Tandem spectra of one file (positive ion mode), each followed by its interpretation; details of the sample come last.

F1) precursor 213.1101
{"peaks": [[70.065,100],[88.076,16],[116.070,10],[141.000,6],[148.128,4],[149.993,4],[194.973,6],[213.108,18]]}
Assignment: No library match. No formula scored well. Low-mass fragments fit 88.076 C4H10NO+, 70.065 C4H8N+. Commonly read as 70.065 (proline immonium), though other structures fit. Observed at 92 s.

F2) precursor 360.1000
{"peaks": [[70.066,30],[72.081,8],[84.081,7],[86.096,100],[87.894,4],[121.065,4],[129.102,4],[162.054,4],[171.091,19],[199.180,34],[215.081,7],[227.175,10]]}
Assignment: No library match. No formula scored well. Low-mass fragments fit 171.091 C11H11N2+, 86.096 C5H12N+, 84.081 C5H10N+, 72.081 C4H10N+, 70.066 C4H8N+. Commonly read as 86.096 (leucine or isoleucine immonium), 70.066 (proline immonium), though other structures fit. Observed at 106 s.

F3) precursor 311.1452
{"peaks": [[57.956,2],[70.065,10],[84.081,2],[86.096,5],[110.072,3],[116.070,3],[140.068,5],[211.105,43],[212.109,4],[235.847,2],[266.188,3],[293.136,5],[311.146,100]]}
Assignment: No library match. Formula candidates: C11H23N2O8+, score 0.10. Neutral losses: H2O to 293.136. Low-mass fragments fit 116.070 C5H10NO2+, 86.096 C5H12N+, 84.081 C5H10N+, 70.065 C4H8N+. Commonly read as 70.065 (proline immonium), though other structures fit. Observed at 110 s.

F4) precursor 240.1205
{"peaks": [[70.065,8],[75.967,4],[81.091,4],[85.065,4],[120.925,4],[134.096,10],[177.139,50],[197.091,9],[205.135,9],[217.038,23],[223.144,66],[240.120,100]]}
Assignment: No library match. No formula scored well. Low-mass fragments fit 85.065 C5H9O+, 70.065 C4H8N+. Observed at 113 s.

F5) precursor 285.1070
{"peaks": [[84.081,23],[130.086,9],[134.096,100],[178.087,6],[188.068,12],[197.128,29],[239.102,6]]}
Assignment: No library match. Formula candidates: C12H17N2O6+, score 0.80. If right, neutral C12H16N2O6, [M+H]+. Under C12H17N2O6+: fragments: 239.102 C11H15N2O4+, 197.128 C10H17N2O2+, 178.087 C10H12NO2+, 134.096 C9H12N+, 130.086 C6H12NO2+, 84.081 C5H10N+. Observed at 115 s.

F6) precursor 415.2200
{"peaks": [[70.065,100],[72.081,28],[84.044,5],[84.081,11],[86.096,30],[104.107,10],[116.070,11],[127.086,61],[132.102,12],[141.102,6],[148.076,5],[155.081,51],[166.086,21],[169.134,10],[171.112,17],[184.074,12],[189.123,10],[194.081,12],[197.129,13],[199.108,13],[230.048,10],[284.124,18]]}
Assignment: Tentative composition C18H31N4O7+. (p = 0.59). Observed at 130 s.
Assigned peaks: 284.124: C12H18N3O5+; 199.108: C9H15N2O3+; 197.129: C10H17N2O2+; 194.081: C10H12NO3+; 189.123: C8H17N2O3+; 171.112: C8H15N2O2+; 169.134: C9H17N2O+; 166.086: C9H12NO2+; 155.081: C7H11N2O2+; 148.076: C9H10NO+; 141.102: C7H13N2O+; 132.102: C6H14NO2+; 127.086: C6H11N2O+; 116.070: C5H10NO2+; 104.107: C5H14NO+; 86.096: C5H12N+; 84.081: C5H10N+; 84.044: C4H6NO+; 72.081: C4H10N+; 70.065: C4H8N+

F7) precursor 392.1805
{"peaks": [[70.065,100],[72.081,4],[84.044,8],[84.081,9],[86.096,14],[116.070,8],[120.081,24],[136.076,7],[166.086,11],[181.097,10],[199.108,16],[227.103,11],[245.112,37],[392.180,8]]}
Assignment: C19H26N3O6+; most likely C19H25N3O6 as [M+H]+. No structure assigned. (p = 0.75). Observed at 135 s.
Assigned peaks: 392.180: C19H26N3O6+ (precursor); 245.112: C10H17N2O5+; 227.103: C10H15N2O4+; 199.108: C9H15N2O3+; 181.097: C9H13N2O2+; 166.086: C9H12NO2+; 136.076: C8H10NO+; 120.081: C8H10N+; 116.070: C5H10NO2+; 86.096: C5H12N+; 84.081: C5H10N+; 84.044: C4H6NO+; 72.081: C4H10N+; 70.065: C4H8N+
Chance of each structure for C19H25N3O6 [M+H]+: Pro-Phe-Glu, O=C(O)CCC(NC(=O)C(Cc1ccccc1)NC(=O)C1CCCN1)C(=O)O 0.09; Pro-Glu-Phe, O=C(O)CCC(NC(=O)C1CCCN1)C(=O)NC(Cc1ccccc1)C(=O)O 0.09; COC(=O)C(CC(=O)O)NC(=O)C1CCCN1C(=O)C(N)Cc1ccccc1 (in silico) 0.03; not listed 0.79

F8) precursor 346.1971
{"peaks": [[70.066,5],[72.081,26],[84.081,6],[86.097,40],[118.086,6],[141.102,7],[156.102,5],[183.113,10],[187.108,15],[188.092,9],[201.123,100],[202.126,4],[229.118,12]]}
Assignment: [M+H]+ of C15H27N3O6; a weak lead is Asp-Leu-Val, CC(C)CC(NC(=O)C(N)CC(=O)O)C(=O)NC(C(=O)O)C(C)C or something close to it. (p = 0.52). Observed at 136 s.
Assigned peaks: 229.118: C10H17N2O4+; 201.123: C9H17N2O3+; 188.092: C8H14NO4+; 187.108: C8H15N2O3+; 183.113: C9H15N2O2+; 156.102: C8H14NO2+; 141.102: C7H13N2O+; 118.086: C5H12NO2+; 86.097: C5H12N+; 84.081: C5H10N+; 72.081: C4H10N+; 70.066: C4H8N+
Chance of each structure for C15H27N3O6 [M+H]+: Asp-Leu-Val, CC(C)CC(NC(=O)C(N)CC(=O)O)C(=O)NC(C(=O)O)C(C)C 0.08; Asp-Ile-Val, CCC(C)C(NC(=O)C(N)CC(=O)O)C(=O)NC(C(=O)O)C(C)C 0.07; not listed 0.85

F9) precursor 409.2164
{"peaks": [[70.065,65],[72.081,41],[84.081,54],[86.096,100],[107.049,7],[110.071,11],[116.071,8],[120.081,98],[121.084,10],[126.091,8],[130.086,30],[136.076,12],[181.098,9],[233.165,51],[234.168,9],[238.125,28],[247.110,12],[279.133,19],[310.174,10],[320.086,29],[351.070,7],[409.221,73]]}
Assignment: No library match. No formula scored well. Low-mass fragments fit 136.076 C8H10NO+, 130.086 C6H12NO2+, 126.091 C7H12NO+, 120.081 C8H10N+, 116.071 C5H10NO2+, 110.071 C5H8N3+, 86.096 C5H12N+, 84.081 C5H10N+, 72.081 C4H10N+, 70.065 C4H8N+. Commonly read as 120.081 (phenylalanine immonium), 86.096 (leucine or isoleucine immonium), 84.081 (lysine or pipecolate immonium), though other structures fit. Observed at 137 s.

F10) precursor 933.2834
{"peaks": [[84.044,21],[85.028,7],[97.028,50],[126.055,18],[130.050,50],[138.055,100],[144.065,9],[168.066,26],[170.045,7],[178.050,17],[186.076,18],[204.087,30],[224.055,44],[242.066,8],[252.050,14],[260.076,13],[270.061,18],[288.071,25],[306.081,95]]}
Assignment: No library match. No formula scored well. Low-mass fragments fit 168.066 C8H10NO3+, 144.065 C6H10NO3+, 138.055 C7H8NO2+, 130.050 C5H8NO3+, 126.055 C6H8NO2+, 97.028 C5H5O2+, 85.028 C4H5O2+, 84.044 C4H6NO+. Commonly read as 84.044 (glutamate or glutamine fragment), though other structures fit. Observed at 138 s.

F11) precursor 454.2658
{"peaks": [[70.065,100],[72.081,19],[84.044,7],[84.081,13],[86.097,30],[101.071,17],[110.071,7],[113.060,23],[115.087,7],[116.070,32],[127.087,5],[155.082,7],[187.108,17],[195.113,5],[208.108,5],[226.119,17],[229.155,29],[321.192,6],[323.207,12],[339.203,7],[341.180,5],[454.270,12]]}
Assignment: C21H36N5O6+; most likely C21H35N5O6 as [M+H]+. No structure assigned. (p = 0.76). Observed at 139 s.
Assigned peaks: 454.270: C21H36N5O6+ (precursor); 339.203: C16H27N4O4+; 323.207: C16H27N4O3+; 321.192: C16H25N4O3+; 229.155: C11H21N2O3+; 226.119: C10H16N3O3+; 208.108: C10H14N3O2+; 195.113: C10H15N2O2+; 187.108: C8H15N2O3+; 155.082: C7H11N2O2+; 127.087: C6H11N2O+; 116.070: C5H10NO2+; 115.087: C5H11N2O+; 113.060: C6H9O2+; 110.071: C5H8N3+; 101.071: C4H9N2O+; 86.097: C5H12N+; 84.081: C5H10N+; 84.044: C4H6NO+; 72.081: C4H10N+; 70.065: C4H8N+

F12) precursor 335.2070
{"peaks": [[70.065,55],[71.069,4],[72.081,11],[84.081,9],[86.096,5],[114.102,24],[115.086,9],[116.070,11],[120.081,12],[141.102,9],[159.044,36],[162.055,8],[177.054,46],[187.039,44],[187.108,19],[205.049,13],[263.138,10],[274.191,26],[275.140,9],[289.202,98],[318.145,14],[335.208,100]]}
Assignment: Tentative composition C17H27N4O3+. (p = 0.51). Observed at 140 s.
Assigned peaks: 335.208: C17H27N4O3+ (precursor); 289.202: C16H25N4O+ (CH2O2 lost); 274.191: C16H24N3O+ (CH3NO2 lost); 263.138: C14H19N2O3+ (C3H8N2 lost); 187.108: C8H15N2O3+; 177.054: C10H9O3+; 162.055: C9H8NO2+; 159.044: C10H7O2+; 141.102: C7H13N2O+; 120.081: C8H10N+; 116.070: C5H10NO2+; 115.086: C5H11N2O+; 114.102: C5H12N3+; 86.096: C5H12N+; 84.081: C5H10N+; 72.081: C4H10N+; 70.065: C4H8N+

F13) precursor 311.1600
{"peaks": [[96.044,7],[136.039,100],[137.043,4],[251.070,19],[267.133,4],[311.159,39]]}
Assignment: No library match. Formula candidates: C15H23N2O5+, score 0.41. Low-mass fragments fit 96.044 C5H6NO+. Observed at 141 s.

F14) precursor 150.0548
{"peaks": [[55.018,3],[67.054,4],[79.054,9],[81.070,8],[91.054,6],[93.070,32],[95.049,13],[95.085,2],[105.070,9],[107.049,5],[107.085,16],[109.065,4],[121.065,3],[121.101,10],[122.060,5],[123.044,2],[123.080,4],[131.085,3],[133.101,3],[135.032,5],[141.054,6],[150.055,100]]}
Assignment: C8H8NO2+; most likely C8H7NO2 as [M+H]+. No structure assigned. Observed at 141 s.

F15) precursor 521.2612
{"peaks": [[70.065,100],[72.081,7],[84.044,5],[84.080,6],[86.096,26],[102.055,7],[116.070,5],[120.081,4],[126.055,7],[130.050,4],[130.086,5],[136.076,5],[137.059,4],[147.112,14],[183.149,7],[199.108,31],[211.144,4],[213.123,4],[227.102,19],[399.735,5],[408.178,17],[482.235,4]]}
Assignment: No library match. No formula scored well. Low-mass fragments fit 147.112 C6H15N2O2+, 126.055 C6H8NO2+, 116.070 C5H10NO2+, 102.055 C4H8NO2+, 86.096 C5H12N+, 84.080 C5H10N+, 72.081 C4H10N+, 70.065 C4H8N+. Commonly read as 86.096 (leucine or isoleucine immonium), 70.065 (proline immonium), though other structures fit. Observed at 150 s.

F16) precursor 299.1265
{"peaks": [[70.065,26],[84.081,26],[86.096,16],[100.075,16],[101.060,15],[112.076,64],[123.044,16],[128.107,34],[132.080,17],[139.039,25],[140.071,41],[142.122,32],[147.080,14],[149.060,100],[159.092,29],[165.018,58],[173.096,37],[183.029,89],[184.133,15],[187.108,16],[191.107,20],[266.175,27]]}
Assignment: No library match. No formula scored well. Low-mass fragments fit 159.092 C10H11N2+, 142.122 C8H16NO+, 140.071 C7H10NO2+, 139.039 C7H7O3+, 132.080 C9H10N+, 128.107 C7H14NO+, 123.044 C7H7O2+, 112.076 C6H10NO+, 101.060 C5H9O2+, 100.075 C5H10NO+, 86.096 C5H12N+, 84.081 C5H10N+, 70.065 C4H8N+. Commonly read as 159.092 (tryptophan immonium), 86.096 (leucine or isoleucine immonium), 84.081 (lysine or pipecolate immonium), though other structures fit. Observed at 156 s.

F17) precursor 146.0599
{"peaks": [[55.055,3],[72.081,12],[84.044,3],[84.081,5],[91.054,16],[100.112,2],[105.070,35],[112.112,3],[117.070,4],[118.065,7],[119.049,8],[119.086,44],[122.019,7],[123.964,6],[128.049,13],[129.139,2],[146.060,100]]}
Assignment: Composition C9H8NO+; not identified further. Observed at 156 s.

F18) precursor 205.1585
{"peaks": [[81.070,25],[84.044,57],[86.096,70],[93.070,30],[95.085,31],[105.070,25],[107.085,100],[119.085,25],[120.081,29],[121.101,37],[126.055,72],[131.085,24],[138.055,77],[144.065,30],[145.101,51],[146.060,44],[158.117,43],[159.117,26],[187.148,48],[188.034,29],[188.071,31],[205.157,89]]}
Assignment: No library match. No formula scored well. Neutral losses: H2O to 187.148, C2H6O to 159.117. Low-mass fragments fit 159.117 C12H15+, 145.101 C11H13+, 131.085 C10H11+, 121.101 C9H13+, 119.085 C9H11+, 107.085 C8H11+, 105.070 C8H9+, 95.085 C7H11+, 93.070 C7H9+, 81.070 C6H9+. Observed at 157 s.

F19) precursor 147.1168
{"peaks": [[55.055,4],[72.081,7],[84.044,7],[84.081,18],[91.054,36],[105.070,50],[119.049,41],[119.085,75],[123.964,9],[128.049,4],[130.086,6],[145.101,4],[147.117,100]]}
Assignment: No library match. No formula scored well. Neutral losses: C2H4 to 119.085, C3H6 to 105.070, C4H8 to 91.054. Low-mass fragments fit 145.101 C11H13+, 119.085 C9H11+, 105.070 C8H9+, 91.054 C7H7+, 55.055 C4H7+. Commonly read as 91.054 (benzyl or tropylium), though other structures fit. Observed at 158 s.

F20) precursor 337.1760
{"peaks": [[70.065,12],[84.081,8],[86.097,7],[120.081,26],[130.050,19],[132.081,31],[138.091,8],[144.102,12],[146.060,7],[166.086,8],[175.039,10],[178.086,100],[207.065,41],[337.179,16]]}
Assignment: C17H25N2O5+; most likely C17H24N2O5 as [M+H]+. No structure assigned. This scan alone may not settle the call. (p = 0.77). Observed at 159 s.
Assigned peaks: 337.179: C17H25N2O5+ (precursor); 207.065: C11H11O4+; 178.086: C10H12NO2+; 175.039: C10H7O3+; 166.086: C9H12NO2+; 146.060: C9H8NO+; 144.102: C7H14NO2+; 138.091: C8H12NO+; 132.081: C9H10N+; 130.050: C5H8NO3+; 120.081: C8H10N+; 86.097: C5H12N+; 84.081: C5H10N+; 70.065: C4H8N+
Chance of each structure for C17H24N2O5 [M+H]+: CC(C)CC(NC(=O)C(Cc1ccccc1)NCC(=O)O)C(=O)O 0.35; CC(C)CC(NC(=O)CNC(Cc1ccccc1)C(=O)O)C(=O)O (in silico) 0.03; not listed 0.62

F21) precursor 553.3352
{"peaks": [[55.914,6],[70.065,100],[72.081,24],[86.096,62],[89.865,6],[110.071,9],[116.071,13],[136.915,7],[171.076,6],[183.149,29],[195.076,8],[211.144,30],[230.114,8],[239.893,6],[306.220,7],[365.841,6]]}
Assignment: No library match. No formula scored well. Low-mass fragments fit 171.076 C7H11N2O3+, 116.071 C5H10NO2+, 110.071 C5H8N3+, 86.096 C5H12N+, 72.081 C4H10N+, 70.065 C4H8N+. Commonly read as 86.096 (leucine or isoleucine immonium), 70.065 (proline immonium), though other structures fit. Observed at 169 s.

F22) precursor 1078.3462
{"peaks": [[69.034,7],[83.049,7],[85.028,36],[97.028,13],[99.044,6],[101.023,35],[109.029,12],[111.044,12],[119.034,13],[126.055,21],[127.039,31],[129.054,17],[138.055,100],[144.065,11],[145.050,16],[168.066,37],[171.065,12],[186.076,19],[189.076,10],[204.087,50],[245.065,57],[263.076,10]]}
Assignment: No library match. No formula scored well. Low-mass fragments fit 168.066 C8H10NO3+, 145.050 C6H9O4+, 144.065 C6H10NO3+, 138.055 C7H8NO2+, 129.054 C6H9O3+, 127.039 C6H7O3+, 126.055 C6H8NO2+, 119.034 C4H7O4+, 111.044 C6H7O2+, 109.029 C6H5O2+, 101.023 C4H5O3+, 99.044 C5H7O2+, 97.028 C5H5O2+, 85.028 C4H5O2+, 83.049 C5H7O+, 69.034 C4H5O+. Observed at 175 s.

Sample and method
Organism or sample type: Homo sapiens
Mass spectrometer: Q Exactive
Preparation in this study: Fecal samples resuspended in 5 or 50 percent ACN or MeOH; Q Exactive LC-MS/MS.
Extract: 5% methanol
Material: feces
Dataset: Fecal characterization test dataset
Keywords: feces
Repository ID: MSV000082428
